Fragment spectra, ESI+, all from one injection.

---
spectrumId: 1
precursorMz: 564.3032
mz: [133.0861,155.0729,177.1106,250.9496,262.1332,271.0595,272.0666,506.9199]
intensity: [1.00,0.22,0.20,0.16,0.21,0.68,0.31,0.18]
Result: Likely formula C25H43N5O8 ([M+Na]+, ion C25H43N5NaO8+). This ion alone may not settle the call. RT = 3.9 min.
Peak formulas, by exact mass: 133.0861 C6H13O3+

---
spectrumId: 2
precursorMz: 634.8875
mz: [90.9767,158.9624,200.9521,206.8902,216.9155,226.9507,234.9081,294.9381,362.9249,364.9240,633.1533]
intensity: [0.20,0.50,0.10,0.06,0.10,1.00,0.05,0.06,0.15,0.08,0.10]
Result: Likely inorganic or metal-containing ion. RT = 13.1 min

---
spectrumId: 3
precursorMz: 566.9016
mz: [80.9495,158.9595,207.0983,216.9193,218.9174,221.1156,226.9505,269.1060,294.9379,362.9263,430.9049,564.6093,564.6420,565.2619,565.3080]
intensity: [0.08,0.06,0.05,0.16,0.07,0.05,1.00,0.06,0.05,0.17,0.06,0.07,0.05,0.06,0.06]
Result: Likely inorganic or metal-containing ion. A better scan would help confirm this. RT = 12.2 min

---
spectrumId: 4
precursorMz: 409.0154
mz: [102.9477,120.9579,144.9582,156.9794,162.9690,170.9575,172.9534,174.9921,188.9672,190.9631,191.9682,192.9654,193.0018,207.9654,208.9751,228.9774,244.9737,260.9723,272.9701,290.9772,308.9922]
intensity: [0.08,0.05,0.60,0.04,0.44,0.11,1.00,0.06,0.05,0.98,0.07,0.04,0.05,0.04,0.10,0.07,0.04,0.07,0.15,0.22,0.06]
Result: Likely inorganic or metal-containing ion. RT = 0.5 min

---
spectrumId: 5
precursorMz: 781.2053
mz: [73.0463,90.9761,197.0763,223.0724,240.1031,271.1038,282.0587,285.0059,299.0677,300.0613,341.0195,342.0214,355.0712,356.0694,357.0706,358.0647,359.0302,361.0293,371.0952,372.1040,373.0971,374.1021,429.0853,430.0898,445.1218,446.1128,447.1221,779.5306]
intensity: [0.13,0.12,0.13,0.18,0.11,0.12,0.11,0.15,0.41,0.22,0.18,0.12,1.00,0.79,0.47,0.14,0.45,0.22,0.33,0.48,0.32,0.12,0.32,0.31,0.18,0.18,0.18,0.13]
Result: Likely siloxane background ion. A better scan would help confirm this. RT = 10.7 min

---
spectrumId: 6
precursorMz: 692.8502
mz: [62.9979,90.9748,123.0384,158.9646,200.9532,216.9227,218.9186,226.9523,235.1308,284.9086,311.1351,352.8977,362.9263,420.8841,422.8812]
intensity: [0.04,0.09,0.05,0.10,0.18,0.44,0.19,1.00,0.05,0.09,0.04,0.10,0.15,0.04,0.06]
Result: Likely inorganic or metal-containing ion. RT = 13.1 min

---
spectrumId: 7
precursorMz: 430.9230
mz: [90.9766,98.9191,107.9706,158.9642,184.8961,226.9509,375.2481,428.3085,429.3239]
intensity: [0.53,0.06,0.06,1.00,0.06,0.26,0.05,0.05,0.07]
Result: Likely inorganic or metal-containing ion. RT = 13.1 min

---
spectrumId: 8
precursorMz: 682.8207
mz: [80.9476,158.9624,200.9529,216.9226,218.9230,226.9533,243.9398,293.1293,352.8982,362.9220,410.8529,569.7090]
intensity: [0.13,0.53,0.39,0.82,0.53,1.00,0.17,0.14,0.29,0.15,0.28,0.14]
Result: Likely inorganic or metal-containing ion. RT = 13.1 min

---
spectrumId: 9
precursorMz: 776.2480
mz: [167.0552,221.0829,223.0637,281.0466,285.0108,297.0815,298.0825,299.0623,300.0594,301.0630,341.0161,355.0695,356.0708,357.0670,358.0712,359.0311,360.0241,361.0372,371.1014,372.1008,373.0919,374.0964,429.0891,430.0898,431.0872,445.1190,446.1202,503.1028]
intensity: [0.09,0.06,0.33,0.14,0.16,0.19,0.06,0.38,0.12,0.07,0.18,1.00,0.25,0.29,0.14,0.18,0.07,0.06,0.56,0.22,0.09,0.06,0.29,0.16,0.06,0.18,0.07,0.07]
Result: Likely siloxane background ion. RT = 10.7 min

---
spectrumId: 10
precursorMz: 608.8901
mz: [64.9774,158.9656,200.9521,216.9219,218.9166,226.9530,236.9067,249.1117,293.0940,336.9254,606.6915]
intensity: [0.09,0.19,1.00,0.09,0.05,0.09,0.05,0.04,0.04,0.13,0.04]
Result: Likely inorganic or metal-containing ion. RT = 13.1 min

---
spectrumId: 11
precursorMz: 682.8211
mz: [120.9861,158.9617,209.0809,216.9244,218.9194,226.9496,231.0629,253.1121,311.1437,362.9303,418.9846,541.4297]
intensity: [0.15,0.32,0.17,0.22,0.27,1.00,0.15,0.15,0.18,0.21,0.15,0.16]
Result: Likely inorganic or metal-containing ion. A better scan would help confirm this. RT = 12.6 min

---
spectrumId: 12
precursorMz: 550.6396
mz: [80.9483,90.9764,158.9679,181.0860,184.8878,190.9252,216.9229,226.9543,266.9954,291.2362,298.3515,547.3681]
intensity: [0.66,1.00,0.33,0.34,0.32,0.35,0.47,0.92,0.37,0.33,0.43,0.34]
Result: Likely inorganic or metal-containing ion. A better scan would help confirm this. RT = 12.6 min

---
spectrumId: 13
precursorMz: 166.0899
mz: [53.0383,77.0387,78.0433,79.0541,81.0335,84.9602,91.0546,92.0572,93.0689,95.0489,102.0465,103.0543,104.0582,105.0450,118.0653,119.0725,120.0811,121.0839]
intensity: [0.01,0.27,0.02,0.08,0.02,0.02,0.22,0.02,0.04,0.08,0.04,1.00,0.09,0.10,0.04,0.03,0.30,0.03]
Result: [M+H]+ of C9H11NO2; a weak lead is Phenylalanine, NC(Cc1ccccc1)C(=O)O or something close to it. RT = 1.0 min.
Chance of each structure for C9H11NO2 [M+H]+: Phenylalanine, NC(Cc1ccccc1)C(=O)O, p=36%; other, p=64%
Peak formulas, by exact mass: 120.0811 C8H10N+ (loss of CH2O2); 103.0543 C8H7+ (loss of CH5NO2); 95.0489 C6H7O+ (loss of C3H5NO); 93.0689 C7H9+ (loss of C2H3NO2); 91.0546 C7H7+ (loss of C2H5NO2); 79.0541 C6H7+ (loss of C3H5NO2); 77.0387 C6H5+ (loss of C3H7NO2)

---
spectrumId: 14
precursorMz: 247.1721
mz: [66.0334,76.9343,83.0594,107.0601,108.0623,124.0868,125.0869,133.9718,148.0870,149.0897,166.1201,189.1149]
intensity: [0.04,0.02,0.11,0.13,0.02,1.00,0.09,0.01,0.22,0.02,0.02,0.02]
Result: Ion formula probably C16H23O2+. RT = 12.6 min

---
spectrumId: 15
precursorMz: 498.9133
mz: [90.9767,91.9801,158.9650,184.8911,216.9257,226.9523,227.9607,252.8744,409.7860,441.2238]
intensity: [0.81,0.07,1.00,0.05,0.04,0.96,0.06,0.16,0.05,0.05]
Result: Likely inorganic or metal-containing ion. RT = 13.1 min

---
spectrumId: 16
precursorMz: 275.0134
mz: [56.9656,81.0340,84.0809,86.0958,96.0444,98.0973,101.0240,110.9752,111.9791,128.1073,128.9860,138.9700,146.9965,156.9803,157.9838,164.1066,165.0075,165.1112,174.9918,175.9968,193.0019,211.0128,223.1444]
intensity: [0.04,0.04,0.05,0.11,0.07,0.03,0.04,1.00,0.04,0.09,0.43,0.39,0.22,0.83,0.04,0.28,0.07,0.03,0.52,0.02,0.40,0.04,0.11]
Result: Likely inorganic or metal-containing ion. RT = 0.5 min

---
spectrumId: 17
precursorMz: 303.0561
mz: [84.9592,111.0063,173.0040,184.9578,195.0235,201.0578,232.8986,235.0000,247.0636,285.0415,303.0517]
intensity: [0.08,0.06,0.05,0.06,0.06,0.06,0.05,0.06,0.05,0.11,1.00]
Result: [M+H]+ of C11H15N2O4PS, probably CC(C)Cc1sc(N)nc1-c1ccc(P(=O)(O)O)o1. RT = 4.6 min.
Chance of each structure for C11H15N2O4PS [M+H]+: CC(C)Cc1sc(N)nc1-c1ccc(P(=O)(O)O)o1, p=75%; other, p=25%
Peak formulas, by exact mass: 303.0517 C11H16N2O4PS+ (precursor); 285.0415 C11H14N2O3PS+ (loss of H2O)

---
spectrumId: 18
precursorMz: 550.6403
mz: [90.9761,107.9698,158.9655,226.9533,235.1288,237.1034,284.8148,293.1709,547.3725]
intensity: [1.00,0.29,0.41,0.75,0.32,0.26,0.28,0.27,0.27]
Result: Likely inorganic or metal-containing ion. A better scan would help confirm this. RT = 11.5 min

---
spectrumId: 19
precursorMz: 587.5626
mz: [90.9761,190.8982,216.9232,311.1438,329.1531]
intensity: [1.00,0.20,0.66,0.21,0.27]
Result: Likely inorganic or metal-containing ion. A better scan would help confirm this. RT = 11.2 min

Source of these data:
Sample origin: Homo sapiens
MS platform: maXis
Study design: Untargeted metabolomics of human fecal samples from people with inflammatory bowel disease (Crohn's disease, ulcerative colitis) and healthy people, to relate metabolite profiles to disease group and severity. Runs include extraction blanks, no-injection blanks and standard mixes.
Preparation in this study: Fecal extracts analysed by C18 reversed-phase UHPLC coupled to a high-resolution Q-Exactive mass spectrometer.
Sample metadata: material: feces; clinical group: Crohn's disease
Title: IBD Severity Part 2 Human Samples
MassIVE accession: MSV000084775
